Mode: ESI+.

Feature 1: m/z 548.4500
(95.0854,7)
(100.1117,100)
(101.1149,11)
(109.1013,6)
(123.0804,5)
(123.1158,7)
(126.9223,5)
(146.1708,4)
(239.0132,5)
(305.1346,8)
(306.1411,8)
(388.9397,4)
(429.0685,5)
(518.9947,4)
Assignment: Candidate ion formulas, none certain: C30H62NO7+ 0.17. Fragments with one fitting formula: 123.1158 C9H15+, 100.1117 C6H14N+, 95.0854 C7H11+. tR 82.5 min.

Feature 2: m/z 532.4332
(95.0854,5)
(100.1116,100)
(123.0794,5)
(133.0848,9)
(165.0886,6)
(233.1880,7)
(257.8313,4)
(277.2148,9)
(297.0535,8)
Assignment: Candidate ion formulas, none certain: C33H58NO4+ 0.67. Under C33H58NO4+: assigned ions: 277.2148 C18H29O2+, 233.1880 C16H25O+, 123.0794 C8H11O+, 100.1116 C6H14N+, 95.0854 C7H11+. tR 82.5 min.

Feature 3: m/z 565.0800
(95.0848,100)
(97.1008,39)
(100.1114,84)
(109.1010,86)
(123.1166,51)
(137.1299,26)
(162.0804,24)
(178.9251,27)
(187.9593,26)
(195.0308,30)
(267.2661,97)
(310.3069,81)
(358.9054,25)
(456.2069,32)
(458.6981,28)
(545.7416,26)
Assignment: Fragments with one fitting formula: 123.1166 C9H15+, 109.1010 C8H13+, 100.1114 C6H14N+, 97.1008 C7H13+, 95.0848 C7H11+. tR 82.6 min.

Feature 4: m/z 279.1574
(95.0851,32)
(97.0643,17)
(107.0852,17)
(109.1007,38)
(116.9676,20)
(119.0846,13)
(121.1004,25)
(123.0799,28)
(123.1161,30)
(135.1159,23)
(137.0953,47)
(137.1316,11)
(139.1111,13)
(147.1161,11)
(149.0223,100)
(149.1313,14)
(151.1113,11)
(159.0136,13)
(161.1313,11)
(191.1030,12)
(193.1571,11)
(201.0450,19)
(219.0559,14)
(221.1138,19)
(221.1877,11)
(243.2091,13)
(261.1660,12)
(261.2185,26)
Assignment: Ion C16H23O4+, likely [M+H]+ of C16H22O4; structure open. tR 82.6 min.
Possible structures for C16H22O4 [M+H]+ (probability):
  Dibutyl phthalate, CCCCOC(=O)c1ccccc1C(=O)OCCCC (30%)
  Diisobutyl phthalate, CC(C)COC(=O)c1ccccc1C(=O)OCC(C)C (6%)
  MEHP, CCCCC(CC)COC(=O)c1ccccc1C(=O)O (5%)
  Octyl hydrogen phthalate, CCCCCCCCOC(=O)c1ccccc1C(=O)O (3%)
  none of these (56%)
Fragment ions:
  95.0851 C7H11+ (loss of C9H12O4)
  97.0643 C6H9O+ (loss of C10H14O3)
  107.0852 C8H11+ (loss of C8H12O4)
  109.1007 C8H13+ (loss of C8H10O4)
  119.0846 C9H11+ (loss of C7H12O4)
  121.1004 C9H13+ (loss of C7H10O4)
  123.0799 C8H11O+ (loss of C8H12O3)
  123.1161 C9H15+ (loss of C7H8O4)
  135.1159 C10H15+ (loss of C6H8O4)
  137.0953 C9H13O+ (loss of C7H10O3)
  137.1316 C10H17+ (loss of C6H6O4)
  139.1111 C9H15O+ (loss of C7H8O3)
  147.1161 C11H15+ (loss of C5H8O4)
  149.0223 C8H5O3+ (loss of C8H18O)
  149.1313 C11H17+ (loss of C5H6O4)
  151.1113 C10H15O+ (loss of C6H8O3)
  161.1313 C12H17+ (loss of C4H6O4)
  193.1571 C13H21O+ (loss of C3H2O3)

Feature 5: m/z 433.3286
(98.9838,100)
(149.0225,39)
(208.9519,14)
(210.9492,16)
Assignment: Tentative composition C27H45O4+. Some main peaks are unassigned, so the spectrum may be mixed. tR 82.7 min.

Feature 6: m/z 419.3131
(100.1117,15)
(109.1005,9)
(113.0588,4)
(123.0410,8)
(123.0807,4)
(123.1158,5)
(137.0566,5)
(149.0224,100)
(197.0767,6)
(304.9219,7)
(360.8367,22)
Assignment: [M+H]+ of C26H42O4; a weak lead is Diisononyl phthalate, CC(C)CCCCCCOC(=O)c1ccccc1C(=O)OCCCCCCC(C)C or something close to it. tR 82.7 min.
Possible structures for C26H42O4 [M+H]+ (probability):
  Diisononyl phthalate, CC(C)CCCCCCOC(=O)c1ccccc1C(=O)OCCCCCCC(C)C (49%)
  none of these (51%)
Fragment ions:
  109.1005 C8H13+
  113.0588 C6H9O2+
  123.0807 C8H11O+
  123.1158 C9H15+
  149.0224 C8H5O3+

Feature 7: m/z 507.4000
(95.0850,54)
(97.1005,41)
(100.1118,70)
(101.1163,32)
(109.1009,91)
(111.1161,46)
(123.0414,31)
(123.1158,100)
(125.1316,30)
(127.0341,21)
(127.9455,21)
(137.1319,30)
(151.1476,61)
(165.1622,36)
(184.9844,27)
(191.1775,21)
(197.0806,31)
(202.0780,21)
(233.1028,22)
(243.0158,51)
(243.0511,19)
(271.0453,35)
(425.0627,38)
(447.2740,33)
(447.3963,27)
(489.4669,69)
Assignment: Fragments with one fitting formula: 151.1476 C11H19+, 137.1319 C10H17+, 125.1316 C9H17+, 123.1158 C9H15+, 111.1161 C8H15+, 109.1009 C8H13+, 100.1118 C6H14N+, 97.1005 C7H13+, 95.0850 C7H11+. tR 82.8 min.

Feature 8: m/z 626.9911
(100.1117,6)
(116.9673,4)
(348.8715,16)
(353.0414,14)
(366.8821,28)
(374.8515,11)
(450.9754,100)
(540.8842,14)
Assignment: Likely inorganic or metal-containing ion. tR 83.0 min.

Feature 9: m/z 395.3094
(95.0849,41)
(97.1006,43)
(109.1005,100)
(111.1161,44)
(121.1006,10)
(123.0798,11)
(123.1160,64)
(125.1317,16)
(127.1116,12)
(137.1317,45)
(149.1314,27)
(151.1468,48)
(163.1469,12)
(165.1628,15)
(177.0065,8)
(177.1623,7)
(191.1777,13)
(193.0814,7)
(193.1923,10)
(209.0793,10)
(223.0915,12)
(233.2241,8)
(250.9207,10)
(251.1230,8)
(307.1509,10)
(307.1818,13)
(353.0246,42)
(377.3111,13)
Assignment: Fragments with one fitting formula: 165.1628 C12H21+, 163.1469 C12H19+, 151.1468 C11H19+, 149.1314 C11H17+, 137.1317 C10H17+, 127.1116 C8H15O+, 125.1317 C9H17+, 123.1160 C9H15+, 123.0798 C8H11O+, 121.1006 C9H13+, 111.1161 C8H15+, 109.1005 C8H13+, 97.1006 C7H13+, 95.0849 C7H11+. tR 83.1 min.

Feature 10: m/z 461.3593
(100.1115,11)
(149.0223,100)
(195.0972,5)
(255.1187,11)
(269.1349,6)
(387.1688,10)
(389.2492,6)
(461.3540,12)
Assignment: Tentative composition C29H49O4+. The call may need more than this one scan. tR 83.3 min.
Fragment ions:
  149.0223 C8H5O3+

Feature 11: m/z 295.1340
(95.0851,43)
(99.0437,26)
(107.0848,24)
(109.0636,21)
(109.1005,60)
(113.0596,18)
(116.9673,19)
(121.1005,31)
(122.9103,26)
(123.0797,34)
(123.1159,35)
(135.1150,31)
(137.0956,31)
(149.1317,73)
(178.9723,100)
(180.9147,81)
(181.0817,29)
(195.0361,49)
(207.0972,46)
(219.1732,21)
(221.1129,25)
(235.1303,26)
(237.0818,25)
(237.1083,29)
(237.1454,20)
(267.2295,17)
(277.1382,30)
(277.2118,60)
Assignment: Fragments with one fitting formula: 149.1317 C11H17+, 137.0956 C9H13O+, 123.1159 C9H15+, 123.0797 C8H11O+, 121.1005 C9H13+, 113.0596 C6H9O2+, 109.1005 C8H13+, 107.0848 C8H11+, 99.0437 C5H7O2+, 95.0851 C7H11+. tR 83.3 min.

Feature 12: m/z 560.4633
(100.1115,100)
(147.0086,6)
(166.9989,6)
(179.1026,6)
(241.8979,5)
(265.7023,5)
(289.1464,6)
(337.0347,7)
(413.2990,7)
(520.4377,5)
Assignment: Tentative composition C35H62NO4+. tR 83.3 min.
Fragment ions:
  100.1115 C6H14N+

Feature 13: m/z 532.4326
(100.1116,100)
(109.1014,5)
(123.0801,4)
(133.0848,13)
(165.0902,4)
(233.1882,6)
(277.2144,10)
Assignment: Tentative composition C33H58NO4+. This scan alone may not settle the call. tR 83.4 min.
Fragment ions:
  100.1116 C6H14N+
  109.1014 C8H13+
  123.0801 C8H11O+
  165.0902 C10H13O2+
  233.1882 C16H25O+
  277.2144 C18H29O2+

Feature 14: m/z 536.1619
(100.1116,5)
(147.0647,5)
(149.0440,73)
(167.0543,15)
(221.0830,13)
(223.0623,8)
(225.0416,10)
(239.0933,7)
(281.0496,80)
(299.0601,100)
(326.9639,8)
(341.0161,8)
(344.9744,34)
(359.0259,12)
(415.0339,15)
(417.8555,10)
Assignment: Fragments with one fitting formula: 149.0440 C5H9O5+, 147.0647 C6H11O4+. tR 83.5 min.

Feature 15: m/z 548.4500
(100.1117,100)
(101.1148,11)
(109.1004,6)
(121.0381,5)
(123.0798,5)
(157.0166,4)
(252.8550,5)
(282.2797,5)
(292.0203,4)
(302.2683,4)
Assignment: Candidate ion formulas, none certain: C30H62NO7+ 0.12. Fragments with one fitting formula: 123.0798 C8H11O+, 109.1004 C8H13+, 100.1117 C6H14N+. tR 83.5 min.

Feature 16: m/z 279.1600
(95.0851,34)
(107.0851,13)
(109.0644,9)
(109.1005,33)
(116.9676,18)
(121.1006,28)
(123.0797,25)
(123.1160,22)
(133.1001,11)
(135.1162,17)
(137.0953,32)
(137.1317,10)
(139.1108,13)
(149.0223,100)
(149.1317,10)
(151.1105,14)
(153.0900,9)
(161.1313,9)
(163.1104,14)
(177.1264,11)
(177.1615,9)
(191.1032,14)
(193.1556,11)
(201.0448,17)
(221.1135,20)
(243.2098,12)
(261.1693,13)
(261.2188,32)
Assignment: Candidate ion formulas, none certain: C13H27O4S+ 0.45. Fragments with one fitting formula: 161.1313 C12H17+, 149.1317 C11H17+, 139.1108 C9H15O+, 137.1317 C10H17+, 137.0953 C9H13O+, 135.1162 C10H15+, 133.1001 C10H13+, 123.1160 C9H15+, 123.0797 C8H11O+, 121.1006 C9H13+, 109.1005 C8H13+, 109.0644 C7H9O+, 107.0851 C8H11+, 95.0851 C7H11+. tR 83.6 min.

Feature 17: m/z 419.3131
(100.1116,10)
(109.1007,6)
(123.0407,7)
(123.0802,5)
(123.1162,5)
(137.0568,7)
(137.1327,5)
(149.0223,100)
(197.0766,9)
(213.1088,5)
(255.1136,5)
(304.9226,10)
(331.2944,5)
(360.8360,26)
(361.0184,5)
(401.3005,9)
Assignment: [M+H]+ of C26H42O4; a weak lead is Diisononyl phthalate, CC(C)CCCCCCOC(=O)c1ccccc1C(=O)OCCCCCCC(C)C or something close to it. tR 83.7 min.
Possible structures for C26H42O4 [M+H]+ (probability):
  Diisononyl phthalate, CC(C)CCCCCCOC(=O)c1ccccc1C(=O)OCCCCCCC(C)C (50%)
  none of these (50%)
Fragment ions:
  109.1007 C8H13+
  123.0802 C8H11O+
  123.1162 C9H15+
  137.1327 C10H17+
  149.0223 C8H5O3+

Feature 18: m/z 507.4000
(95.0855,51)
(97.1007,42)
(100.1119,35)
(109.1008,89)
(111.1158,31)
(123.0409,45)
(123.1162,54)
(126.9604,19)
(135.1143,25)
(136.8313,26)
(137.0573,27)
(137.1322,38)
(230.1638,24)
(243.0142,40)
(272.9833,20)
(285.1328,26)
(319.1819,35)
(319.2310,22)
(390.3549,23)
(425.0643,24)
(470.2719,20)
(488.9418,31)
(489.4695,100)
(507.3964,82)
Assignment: Fragments with one fitting formula: 137.1322 C10H17+, 123.1162 C9H15+, 111.1158 C8H15+, 109.1008 C8H13+, 100.1119 C6H14N+, 97.1007 C7H13+, 95.0855 C7H11+. tR 83.8 min.

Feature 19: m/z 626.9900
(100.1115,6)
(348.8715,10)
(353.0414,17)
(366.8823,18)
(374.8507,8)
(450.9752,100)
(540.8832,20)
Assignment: Likely inorganic or metal-containing ion. tR 84.0 min.

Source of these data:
Sample origin: Mus musculus
MS platform: LTQ Orbitrap Velos
Study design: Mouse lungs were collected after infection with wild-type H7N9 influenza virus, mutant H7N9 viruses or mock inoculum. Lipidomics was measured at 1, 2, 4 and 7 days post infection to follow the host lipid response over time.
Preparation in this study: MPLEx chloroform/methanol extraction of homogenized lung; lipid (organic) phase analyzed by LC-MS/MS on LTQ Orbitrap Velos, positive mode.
This injection: treatment: mock infection (PBS); method: lipidomics LC-MS/MS positive mode, LTQ Orbitrap Velos; time: 2 days; material: lung
Title: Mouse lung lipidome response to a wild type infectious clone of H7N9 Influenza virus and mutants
Keywords: omics, lipidomics, H7N9
Repository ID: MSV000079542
